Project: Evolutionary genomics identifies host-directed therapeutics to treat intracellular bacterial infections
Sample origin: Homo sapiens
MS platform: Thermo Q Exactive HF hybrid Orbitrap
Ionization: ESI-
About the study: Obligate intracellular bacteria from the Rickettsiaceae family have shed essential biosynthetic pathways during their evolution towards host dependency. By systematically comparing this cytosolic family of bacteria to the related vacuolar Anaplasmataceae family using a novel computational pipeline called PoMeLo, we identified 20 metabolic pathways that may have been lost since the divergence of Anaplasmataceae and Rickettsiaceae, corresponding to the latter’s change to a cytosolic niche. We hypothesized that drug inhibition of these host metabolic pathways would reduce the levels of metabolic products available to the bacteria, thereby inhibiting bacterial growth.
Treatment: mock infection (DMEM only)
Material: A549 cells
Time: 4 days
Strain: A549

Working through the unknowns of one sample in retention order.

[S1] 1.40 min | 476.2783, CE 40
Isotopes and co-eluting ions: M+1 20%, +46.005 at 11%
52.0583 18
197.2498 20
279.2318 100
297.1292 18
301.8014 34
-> Probably LPE 18:2, C23H44NO7P, as [M-H]-. This scan alone may not settle the call. (p = 0.72).
Peak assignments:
- m/z 279.2318 C18H31O2-

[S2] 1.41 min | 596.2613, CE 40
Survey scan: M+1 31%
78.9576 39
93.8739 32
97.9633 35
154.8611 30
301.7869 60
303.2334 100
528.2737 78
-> Tentative composition C27H44NNaO10P-. Another ion of the same compound would help confirm this.

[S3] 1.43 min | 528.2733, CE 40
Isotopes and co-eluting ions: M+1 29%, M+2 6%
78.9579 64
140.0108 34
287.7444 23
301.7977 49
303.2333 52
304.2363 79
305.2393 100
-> Tentative composition C26H43NO8P-. This scan alone may not settle the call.
